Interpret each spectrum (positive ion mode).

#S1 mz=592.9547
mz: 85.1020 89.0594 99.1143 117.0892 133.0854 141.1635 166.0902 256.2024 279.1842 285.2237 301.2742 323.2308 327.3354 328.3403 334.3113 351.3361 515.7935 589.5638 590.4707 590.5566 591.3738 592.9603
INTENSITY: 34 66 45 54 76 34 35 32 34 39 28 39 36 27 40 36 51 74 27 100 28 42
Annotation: Fragments with one fitting formula: 141.1635 C10H21+, 89.0594 C4H9O2+, 85.1020 C6H13+. Commonly read as 89.0594 (polyethylene glycol unit), though other structures fit. No confident formula. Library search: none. Observed at 9.8 min.

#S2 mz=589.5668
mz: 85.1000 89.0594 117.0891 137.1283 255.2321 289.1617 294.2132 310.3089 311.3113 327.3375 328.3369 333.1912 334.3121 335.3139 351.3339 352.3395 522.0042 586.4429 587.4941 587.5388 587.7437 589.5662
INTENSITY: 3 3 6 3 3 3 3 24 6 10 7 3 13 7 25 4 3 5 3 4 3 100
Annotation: Tentative composition C38H73N2O2+. Observed at 9.8 min.

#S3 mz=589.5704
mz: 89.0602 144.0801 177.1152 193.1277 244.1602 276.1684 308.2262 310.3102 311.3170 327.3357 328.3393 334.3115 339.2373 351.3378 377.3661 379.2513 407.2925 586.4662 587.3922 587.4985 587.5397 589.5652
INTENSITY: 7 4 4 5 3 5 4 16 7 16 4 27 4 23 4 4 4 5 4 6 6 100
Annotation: Fragments with one fitting formula: 144.0801 C10H10N+, 89.0602 C4H9O2+. Commonly read as 89.0602 (polyethylene glycol unit), though other structures fit. No confident formula. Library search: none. Observed at 9.8 min.

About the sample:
Species: Homo sapiens
Mass spectrometer: maXis
Preparation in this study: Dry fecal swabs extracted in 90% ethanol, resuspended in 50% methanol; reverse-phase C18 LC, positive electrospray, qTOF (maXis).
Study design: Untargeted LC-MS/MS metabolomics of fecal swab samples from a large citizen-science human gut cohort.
Material: feces
Extract: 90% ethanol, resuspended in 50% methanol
Dataset: AmericanGut3K dataset
